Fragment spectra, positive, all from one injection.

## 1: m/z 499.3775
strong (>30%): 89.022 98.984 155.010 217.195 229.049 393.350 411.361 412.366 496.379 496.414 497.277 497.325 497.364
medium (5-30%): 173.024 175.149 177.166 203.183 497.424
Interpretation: Best ion formula, uncertain: C32H51O4+. RT 9.7 min.

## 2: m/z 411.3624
strong (>30%): 411.362
medium (5-30%): 95.085 [C7H11+] 109.102 [C8H13+] 121.101 [C9H13+] 133.100 [C10H13+] 135.118 [C10H15+] 147.116 [C11H15+] 161.134 163.146 175.148 [C13H19+] 177.164 [C13H21+] 189.163 [C14H21+] 191.181 [C14H23+] 203.180 [C15H23+] 215.176 217.194 [C16H25+] 229.194 [C17H25+] 393.347
Interpretation: Ion C29H47O+, likely [M+H]+ of C29H46O; structure open. Likely class: Prenol lipids. RT 9.7 min.
Structure candidates for C29H46O [M+H]+, most likely first: CC1(C)CCC2CCC3(C)C(=CCC4C5(C)CCC(=O)C(C)(C)C5CCC43C)C2C1, p=0.29; CC1CCC2(C)CCC3(C)C(=CCC4C5(C)CCC(=O)C(C)C5CCC43C)C2C1C, p=0.03; something else, p=0.68

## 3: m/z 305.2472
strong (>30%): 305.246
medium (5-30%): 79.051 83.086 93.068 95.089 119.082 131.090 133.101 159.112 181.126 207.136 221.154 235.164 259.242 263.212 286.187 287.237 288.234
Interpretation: The ion is C20H33O2+. RT 9.7 min.

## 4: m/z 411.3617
strong (>30%): 411.361 [precursor]
medium (5-30%): 95.084 109.100 119.086 [C9H11+] 133.100 [C10H13+] 135.118 [C10H15+] 161.133 [C12H17+] 163.147 175.148 [C13H19+] 177.164 [C13H21+] 189.164 [C14H21+] 191.180 [C14H23+] 193.158 [C13H21O+] 203.179 [C15H23+] 205.194 217.196 [C16H25+] 229.196 [C17H25+] 393.353 [C29H45+]
Interpretation: Ion C29H47O+, likely [M+H]+ of C29H46O; structure open. Likely class: Prenol lipids. RT 9.7 min.
Structure candidates for C29H46O [M+H]+, most likely first: CC1(C)CCC2CCC3(C)C(=CCC4C5(C)CCC(=O)C(C)(C)C5CCC43C)C2C1, p=0.29; CC1CCC2(C)CCC3(C)C(=CCC4C5(C)CCC(=O)C(C)C5CCC43C)C2C1C, p=0.03; something else, p=0.68

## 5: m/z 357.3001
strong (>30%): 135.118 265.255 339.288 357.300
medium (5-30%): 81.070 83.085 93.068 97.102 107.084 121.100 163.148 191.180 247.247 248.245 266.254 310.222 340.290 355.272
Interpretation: The ion is C21H41O4+. A better scan would help confirm this. RT 9.7 min.

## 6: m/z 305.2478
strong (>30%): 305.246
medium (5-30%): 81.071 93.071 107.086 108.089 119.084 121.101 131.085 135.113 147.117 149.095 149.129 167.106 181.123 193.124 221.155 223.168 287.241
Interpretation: The ion is C20H33O2+. RT 9.7 min.

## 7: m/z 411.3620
strong (>30%): 411.361 [precursor]
medium (5-30%): 95.085 [C7H11+] 109.100 [C8H13+] 119.085 [C9H11+] 121.101 [C9H13+] 135.117 [C10H15+] 147.117 [C11H15+] 149.133 [C11H17+] 161.132 [C12H17+] 163.148 [C12H19+] 175.148 [C13H19+] 177.164 [C13H21+] 189.163 [C14H21+] 191.180 [C14H23+] 193.159 [C13H21O+] 203.179 [C15H23+] 217.195 [C16H25+] 393.351 [C29H45+]
Interpretation: Ion C29H47O+, likely [M+H]+ of C29H46O; structure open. RT 9.7 min.
Structure candidates for C29H46O [M+H]+, most likely first: CC1(C)CCC2CCC3(C)C(=CCC4C5(C)CCC(=O)C(C)(C)C5CCC43C)C2C1, p=0.29; CC1CCC2(C)CCC3(C)C(=CCC4C5(C)CCC(=O)C(C)C5CCC43C)C2C1C, p=0.03; something else, p=0.68

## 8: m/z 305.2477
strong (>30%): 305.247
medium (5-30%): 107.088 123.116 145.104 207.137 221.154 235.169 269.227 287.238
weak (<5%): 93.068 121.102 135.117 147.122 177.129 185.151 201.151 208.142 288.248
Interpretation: The ion is C20H33O2+. RT 9.7 min.

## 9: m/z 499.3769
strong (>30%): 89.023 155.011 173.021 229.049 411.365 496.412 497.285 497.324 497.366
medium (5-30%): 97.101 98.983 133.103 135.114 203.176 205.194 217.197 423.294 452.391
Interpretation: Best ion formula, uncertain: C30H52NaO4+. A better scan would help confirm this. RT 9.7 min.

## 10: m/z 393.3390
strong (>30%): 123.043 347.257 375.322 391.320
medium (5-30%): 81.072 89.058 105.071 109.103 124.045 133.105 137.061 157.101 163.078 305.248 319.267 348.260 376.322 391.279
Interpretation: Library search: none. Formula: undetermined. Fragments with one fitting formula: 157.101 C12H13+, 105.071 C8H9+. RT 9.8 min.

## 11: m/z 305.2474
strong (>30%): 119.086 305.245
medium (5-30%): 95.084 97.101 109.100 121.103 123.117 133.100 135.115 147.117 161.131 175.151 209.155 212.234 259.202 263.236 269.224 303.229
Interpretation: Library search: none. Formula: undetermined. Neutral losses: C2H2O to 263.236. Fragments with one fitting formula: 147.117 C11H15+, 123.117 C9H15+, 119.086 C9H11+, 97.101 C7H13+. RT 9.8 min.

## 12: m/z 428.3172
strong (>30%): 120.080 166.086 [C9H12NO2+]
medium (5-30%): 95.086 [C7H11+] 151.075 [C9H11O2+] 287.200 [C19H27O2+] 426.339 428.313 [precursor]
weak (<5%): 97.100 103.056 121.064 [C8H9O+] 121.096 167.090 191.103 235.102 263.236 [C18H31O+] 382.315 409.318 426.306
Interpretation: Ion C27H42NO3+, likely [M+H]+ of C27H41NO3; structure open. A better scan would help confirm this. RT 9.8 min.

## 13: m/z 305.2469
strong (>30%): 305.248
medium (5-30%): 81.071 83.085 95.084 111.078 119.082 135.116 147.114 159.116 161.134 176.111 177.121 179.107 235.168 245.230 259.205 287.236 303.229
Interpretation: The ion is C20H33O2+. RT 9.8 min.

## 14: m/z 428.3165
strong (>30%): 120.081 [C8H10N+] 166.086 [C9H12NO2+] 428.315 [precursor]
medium (5-30%): 98.983 167.082 235.094 288.267 382.307 426.322
weak (<5%): 93.070 [C7H9+] 123.115 132.050 135.117 [C10H15+] 137.132 [C10H17+] 151.074 161.130 263.234 344.703
Interpretation: Ion C27H42NO3+, likely [M+H]+ of C27H41NO3; structure open. A better scan would help confirm this. RT 9.8 min.

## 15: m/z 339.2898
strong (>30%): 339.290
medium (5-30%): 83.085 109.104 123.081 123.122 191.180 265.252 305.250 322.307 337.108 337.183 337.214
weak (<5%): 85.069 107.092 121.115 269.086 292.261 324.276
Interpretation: Best ion formula, uncertain: C21H39O3+. RT 9.8 min.

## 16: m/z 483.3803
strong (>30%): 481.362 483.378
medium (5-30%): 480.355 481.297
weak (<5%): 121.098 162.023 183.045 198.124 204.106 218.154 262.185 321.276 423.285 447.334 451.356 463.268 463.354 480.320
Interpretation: Best ion formula, uncertain: C30H52NaO3+. A better scan would help confirm this. RT 9.8 min.

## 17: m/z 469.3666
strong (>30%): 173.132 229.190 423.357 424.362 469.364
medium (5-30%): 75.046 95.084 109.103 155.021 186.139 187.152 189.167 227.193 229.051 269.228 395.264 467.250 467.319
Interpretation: Best ion formula, uncertain: C31H49O3+. RT 9.8 min.

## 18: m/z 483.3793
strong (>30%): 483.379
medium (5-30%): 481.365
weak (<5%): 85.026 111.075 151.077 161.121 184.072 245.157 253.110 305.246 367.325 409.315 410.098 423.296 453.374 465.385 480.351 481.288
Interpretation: Best ion formula, uncertain: C30H52NaO3+. A better scan would help confirm this. RT 9.9 min.

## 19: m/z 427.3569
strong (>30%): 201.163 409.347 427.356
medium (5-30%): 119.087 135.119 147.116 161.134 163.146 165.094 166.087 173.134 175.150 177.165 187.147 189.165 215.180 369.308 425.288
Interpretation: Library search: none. Tentative formulas, best first: C29H47O2+ (score 0.91, explains 39%). If C29H47O2+: peaks explained: 409.347 C29H45O+, 215.180 C16H23+, 201.163 C15H21+, 187.147 C14H19+, 147.116 C11H15+. Neutral losses: H2O to 409.347. RT 9.9 min.

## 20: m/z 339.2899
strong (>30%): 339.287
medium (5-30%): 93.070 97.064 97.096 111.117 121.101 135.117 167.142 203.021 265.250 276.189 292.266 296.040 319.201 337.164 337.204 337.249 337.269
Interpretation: The ion is C21H39O3+. A better scan would help confirm this. RT 9.9 min.

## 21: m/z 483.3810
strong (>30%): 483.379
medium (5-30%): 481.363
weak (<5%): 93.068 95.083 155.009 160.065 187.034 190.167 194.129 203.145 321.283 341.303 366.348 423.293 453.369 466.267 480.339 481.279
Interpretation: Best ion formula, uncertain: C30H52NaO3+. A better scan would help confirm this. RT 9.9 min.

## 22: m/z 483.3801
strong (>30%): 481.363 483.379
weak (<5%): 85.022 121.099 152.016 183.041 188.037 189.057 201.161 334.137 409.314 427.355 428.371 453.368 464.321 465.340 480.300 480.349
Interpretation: The ion is C30H52NaO3+. A better scan would help confirm this. RT 9.9 min.

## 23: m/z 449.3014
strong (>30%): 155.011 [C3H8O5P+] 183.042 [C5H12O5P+] 201.050 409.346
medium (5-30%): 95.084 98.984 [H4O4P+] 107.088 109.102 [C8H13+] 121.101 [C9H13+] 127.014 135.116 [C10H15+] 159.118 [C12H15+] 219.174 [C15H23O+] 327.266 410.351 429.335 429.368 447.277
Interpretation: Tentatively the lipid LPA O-20:2 (C23H45O6P, [M+H]+). A better scan would help confirm this. RT 9.9 min.

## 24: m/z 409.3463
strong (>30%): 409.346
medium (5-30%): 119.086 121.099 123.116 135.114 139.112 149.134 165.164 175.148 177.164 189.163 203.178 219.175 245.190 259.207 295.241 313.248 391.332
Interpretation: The ion is C29H45O+. RT 9.9 min.

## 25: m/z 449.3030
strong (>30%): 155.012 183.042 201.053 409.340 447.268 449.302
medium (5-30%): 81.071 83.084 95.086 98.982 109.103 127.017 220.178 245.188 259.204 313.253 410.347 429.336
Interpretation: Best ion formula, uncertain: C23H46O6P+. RT 9.9 min.

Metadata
Organism or sample type: Mus musculus
Mass spectrometer: maXis
Health: TGFbrko
Time: 2-3 months
Material: feces
Antibiotics: none
Extract: ethanol-water (9:1)
Treatment: normal chow diet
Method: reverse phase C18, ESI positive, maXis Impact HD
Strain: FVB
Data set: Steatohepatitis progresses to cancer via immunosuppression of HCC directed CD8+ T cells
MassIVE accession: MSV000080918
